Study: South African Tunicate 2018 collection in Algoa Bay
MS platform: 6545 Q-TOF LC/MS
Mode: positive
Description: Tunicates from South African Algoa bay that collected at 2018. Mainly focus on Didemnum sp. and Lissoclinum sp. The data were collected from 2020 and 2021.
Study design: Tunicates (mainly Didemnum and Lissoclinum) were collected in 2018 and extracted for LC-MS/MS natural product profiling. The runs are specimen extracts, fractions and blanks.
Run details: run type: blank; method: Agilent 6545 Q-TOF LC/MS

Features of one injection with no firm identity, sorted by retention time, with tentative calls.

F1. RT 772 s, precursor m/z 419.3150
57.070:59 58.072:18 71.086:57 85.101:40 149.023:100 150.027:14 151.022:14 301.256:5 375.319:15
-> Ranked ion formulas (unconfirmed): C26H43O4+ (63% of fragment height). Top candidate: [M+H]+ of C26H42O4. Assuming C26H43O4+: main product ions: 149.023 C8H5O3+, 85.101 C6H13+, 71.086 C5H11+, 57.070 C4H9+. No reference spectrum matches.

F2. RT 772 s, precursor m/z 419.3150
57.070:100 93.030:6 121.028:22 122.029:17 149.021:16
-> Ion C26H43O4+, likely [M+H]+ of C26H42O4; structure open.
Fragment ions: 57.070: C4H9+; 121.028: C7H5O2+
Candidates for C26H42O4 [M+H]+, with the chance of each: 30% Diisononyl phthalate, CC(C)CCCCCCOC(=O)c1ccccc1C(=O)OCCCCCCC(C)C; 17% Bis(3,5,5-trimethylhexyl) phthalate, CC(CCOC(=O)c1ccccc1C(=O)OCCC(C)CC(C)(C)C)CC(C)(C)C; 8% CC(C)CCCCCCCOC(=O)c1ccccc1C(=O)OCCCCCC(C)C; 5% bis(4,5-dimethylheptyl) benzene-1,2-dicarboxylate, CCC(C)C(C)CCCOC(=O)c1ccccc1C(=O)OCCCC(C)C(C)CC; 3% 1-O-decyl 2-O-octan-3-yl benzene-1,2-dicarboxylate, CCCCCCCCCCOC(=O)c1ccccc1C(=O)OC(CC)CCCCC; 37% not listed

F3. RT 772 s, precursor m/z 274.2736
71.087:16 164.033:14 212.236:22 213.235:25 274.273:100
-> Ion formula probably C16H36NO2+.

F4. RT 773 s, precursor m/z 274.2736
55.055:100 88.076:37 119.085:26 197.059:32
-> Ion formula probably C16H36NO2+.
Fragment ions: 55.055: C4H7+; 88.076: C4H10NO+
Candidates for C16H32O2 [M+NH4]+, with the chance of each: 30% Palmitic acid, CCCCCCCCCCCCCCCC(=O)O; 70% not listed

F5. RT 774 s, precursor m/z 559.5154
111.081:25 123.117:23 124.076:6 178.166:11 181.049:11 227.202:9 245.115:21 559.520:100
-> Ion formula probably C34H68N2NaO2+. This ion alone may not settle the call.
Fragment ions: 111.081: C7H11O+; 123.117: C9H15+; 124.076: C7H10NO+; 559.520: C34H68N2NaO2+ (precursor)

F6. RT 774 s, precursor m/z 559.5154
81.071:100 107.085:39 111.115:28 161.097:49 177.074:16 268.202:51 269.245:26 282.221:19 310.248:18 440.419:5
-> Ion formula probably C34H68N2NaO2+. This ion alone may not settle the call.

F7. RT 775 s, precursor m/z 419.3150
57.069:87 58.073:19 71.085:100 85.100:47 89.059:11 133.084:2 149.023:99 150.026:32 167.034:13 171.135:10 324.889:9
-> Ranked ion formulas (unconfirmed): C26H43O4+ (58% of fragment height). Top candidate: [M+H]+ of C26H42O4. Assuming C26H43O4+: peaks explained: 167.034 C8H7O4+, 149.023 C8H5O3+, 71.085 C5H11+, 57.069 C4H9+. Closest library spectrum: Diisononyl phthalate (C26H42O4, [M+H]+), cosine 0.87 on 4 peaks; too weak to name it.

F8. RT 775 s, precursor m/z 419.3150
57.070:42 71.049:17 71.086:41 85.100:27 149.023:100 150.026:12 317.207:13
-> Ranked ion formulas (unconfirmed): C26H43O4+ (69% of fragment height). Top candidate: [M+H]+ of C26H42O4. Assuming C26H43O4+: fragment formulas: 149.023 C8H5O3+, 71.086 C5H11+, 71.049 C4H7O+, 57.070 C4H9+. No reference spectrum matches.

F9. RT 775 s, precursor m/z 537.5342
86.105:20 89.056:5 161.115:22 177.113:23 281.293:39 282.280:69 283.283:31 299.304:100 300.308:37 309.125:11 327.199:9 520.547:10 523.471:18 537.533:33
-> Composition C34H69N2O2+; not identified further. This scan alone may not settle the call.

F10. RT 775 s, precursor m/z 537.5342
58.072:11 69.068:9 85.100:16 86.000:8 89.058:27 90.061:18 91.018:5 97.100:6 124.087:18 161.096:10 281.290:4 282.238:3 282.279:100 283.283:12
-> Ion formula probably C34H69N2O2+.

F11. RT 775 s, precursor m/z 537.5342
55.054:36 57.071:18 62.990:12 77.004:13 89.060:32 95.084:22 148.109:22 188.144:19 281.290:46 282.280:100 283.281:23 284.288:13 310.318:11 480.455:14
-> Ion formula probably C34H69N2O2+.

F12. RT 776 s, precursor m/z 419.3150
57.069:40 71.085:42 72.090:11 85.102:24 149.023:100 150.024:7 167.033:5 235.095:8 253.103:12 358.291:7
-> Ranked ion formulas (unconfirmed): C26H43O4+ (68% of fragment height). Top candidate: [M+H]+ of C26H42O4. Assuming C26H43O4+: peaks explained: 235.095 C13H15O4+, 149.023 C8H5O3+, 85.102 C6H13+, 71.085 C5H11+, 57.069 C4H9+. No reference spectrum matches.

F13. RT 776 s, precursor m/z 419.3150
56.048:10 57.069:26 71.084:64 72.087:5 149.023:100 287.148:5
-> Tentatively Diisononyl phthalate, CC(C)CCCCCCOC(=O)c1ccccc1C(=O)OCCCCCCC(C)C or a related isomer (C26H42O4, [M+H]+). This scan alone may not settle the call.
Fragment ions: 57.069: C4H9+; 149.023: C8H5O3+
Candidates for C26H42O4 [M+H]+, with the chance of each: 34% Diisononyl phthalate, CC(C)CCCCCCOC(=O)c1ccccc1C(=O)OCCCCCCC(C)C; 8% Bis(3,5,5-trimethylhexyl) phthalate, CC(CCOC(=O)c1ccccc1C(=O)OCCC(C)CC(C)(C)C)CC(C)(C)C; 6% CC(C)CCCCCCCOC(=O)c1ccccc1C(=O)OCCCCCC(C)C; 3% Dinonyl phthalate, CCCCCCCCCOC(=O)c1ccccc1C(=O)OCCCCCCCCC; 3% bis(2,6-dimethylheptyl) benzene-1,2-dicarboxylate, CC(C)CCCC(C)COC(=O)c1ccccc1C(=O)OCC(C)CCCC(C)C; 46% not listed

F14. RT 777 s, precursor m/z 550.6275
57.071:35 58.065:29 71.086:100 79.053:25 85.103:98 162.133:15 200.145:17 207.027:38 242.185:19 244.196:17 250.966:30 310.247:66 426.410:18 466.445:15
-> Ion C38H80N+, likely [M+H]+ of C38H79N; structure open. Much of the strong signal is not assigned to this ion.

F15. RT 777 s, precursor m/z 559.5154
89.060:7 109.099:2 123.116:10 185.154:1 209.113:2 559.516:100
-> Ion C34H68N2NaO2+, likely [M+Na]+ of C34H68N2O2; structure open. This ion alone may not settle the call.
Fragment ions: 123.116: C9H15+; 185.154: C11H21O2+; 559.516: C34H68N2NaO2+ (precursor)

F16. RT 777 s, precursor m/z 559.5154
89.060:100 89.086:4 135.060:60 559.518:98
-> Ion C34H68N2NaO2+, likely [M+Na]+ of C34H68N2O2; structure open. This ion alone may not settle the call.

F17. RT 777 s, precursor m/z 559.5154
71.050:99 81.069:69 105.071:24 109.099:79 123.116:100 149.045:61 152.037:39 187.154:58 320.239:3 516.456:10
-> Ion C34H68N2NaO2+, likely [M+Na]+ of C34H68N2O2; structure open. This ion alone may not settle the call.
Fragment ions: 81.069: C6H9+; 105.071: C8H9+; 123.116: C9H15+

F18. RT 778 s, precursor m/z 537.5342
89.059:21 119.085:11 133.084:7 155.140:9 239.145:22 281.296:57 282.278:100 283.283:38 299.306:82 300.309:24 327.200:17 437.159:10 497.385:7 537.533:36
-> Ion C34H69N2O2+, likely [M+H]+ of C34H68N2O2; structure open. This scan alone may not settle the call.
Fragment ions: 119.085: C9H11+; 281.296: C18H37N2+; 282.278: C18H36NO+; 299.306: C18H39N2O+; 537.533: C34H69N2O2+ (precursor)
Candidates for C34H68N2O2 [M+H]+, with the chance of each: 42% N-[2-(hexadecanoylamino)ethyl]hexadecanamide, CCCCCCCCCCCCCCCC(=O)NCCNC(=O)CCCCCCCCCCCCCCC; 58% not listed

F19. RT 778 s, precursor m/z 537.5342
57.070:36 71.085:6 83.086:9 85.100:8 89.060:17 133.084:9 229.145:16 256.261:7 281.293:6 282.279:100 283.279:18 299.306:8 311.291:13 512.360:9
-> Ion C34H69N2O2+, likely [M+H]+ of C34H68N2O2; structure open.
Fragment ions: 57.070: C4H9+; 71.085: C5H11+; 83.086: C6H11+; 85.100: C6H13+; 282.279: C18H36NO+; 299.306: C18H39N2O+
Candidates for C34H68N2O2 [M+H]+, with the chance of each: 38% N-[2-(hexadecanoylamino)ethyl]hexadecanamide, CCCCCCCCCCCCCCCC(=O)NCCNC(=O)CCCCCCCCCCCCCCC; 62% not listed

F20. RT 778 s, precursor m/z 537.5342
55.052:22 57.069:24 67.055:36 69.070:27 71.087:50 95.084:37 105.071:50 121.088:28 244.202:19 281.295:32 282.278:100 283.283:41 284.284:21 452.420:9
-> Ion C34H69N2O2+, likely [M+H]+ of C34H68N2O2; structure open.
Fragment ions: 57.069: C4H9+; 67.055: C5H7+; 69.070: C5H9+; 121.088: C8H11N+•; 281.295: C18H37N2+; 282.278: C18H36NO+
Candidates for C34H68N2O2 [M+H]+, with the chance of each: 38% N-[2-(hexadecanoylamino)ethyl]hexadecanamide, CCCCCCCCCCCCCCCC(=O)NCCNC(=O)CCCCCCCCCCCCCCC; 4% 2-hexyl-N-[2-(2-hexyldecanoylamino)ethyl]decanamide, CCCCCCCCC(CCCCCC)C(=O)NCCNC(=O)C(CCCCCC)CCCCCCCC; 58% not listed

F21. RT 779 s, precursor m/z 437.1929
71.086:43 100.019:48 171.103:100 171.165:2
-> Ion formula probably C24H30NaO6+. This scan alone may not settle the call.

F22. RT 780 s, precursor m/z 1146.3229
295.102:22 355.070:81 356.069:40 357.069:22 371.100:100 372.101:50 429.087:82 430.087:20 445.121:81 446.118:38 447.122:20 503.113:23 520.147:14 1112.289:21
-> Likely siloxane background ion. This scan alone may not settle the call.

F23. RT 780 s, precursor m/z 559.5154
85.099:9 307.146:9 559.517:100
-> Composition C34H68N2NaO2+; not identified further. This ion alone may not settle the call.

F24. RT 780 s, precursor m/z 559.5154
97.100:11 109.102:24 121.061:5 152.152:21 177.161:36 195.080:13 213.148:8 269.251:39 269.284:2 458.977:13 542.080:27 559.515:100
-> Ion formula probably C34H68N2NaO2+. This ion alone may not settle the call.

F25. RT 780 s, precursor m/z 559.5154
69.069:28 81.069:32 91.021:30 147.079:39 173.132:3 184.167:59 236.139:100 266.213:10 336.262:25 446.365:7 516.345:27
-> Ion formula probably C34H68N2NaO2+. This ion alone may not settle the call.

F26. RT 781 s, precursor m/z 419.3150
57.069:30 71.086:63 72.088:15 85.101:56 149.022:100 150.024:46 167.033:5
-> Composition C26H43O4+; not identified further. This scan alone may not settle the call. Much of the strong signal is not assigned to this ion.

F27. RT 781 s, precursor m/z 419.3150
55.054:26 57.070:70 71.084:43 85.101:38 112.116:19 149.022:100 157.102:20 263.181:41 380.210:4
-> Composition C26H43O4+; not identified further. This scan alone may not settle the call.

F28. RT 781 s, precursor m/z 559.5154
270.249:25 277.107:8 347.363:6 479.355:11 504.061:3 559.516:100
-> Ion formula probably C34H68N2NaO2+. This ion alone may not settle the call.

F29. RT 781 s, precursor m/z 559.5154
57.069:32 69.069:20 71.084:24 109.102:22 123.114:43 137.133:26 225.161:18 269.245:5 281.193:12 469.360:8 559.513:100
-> By mass alone: 137.133 C10H17+, 109.102 C8H13+. Formula: undetermined. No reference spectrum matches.
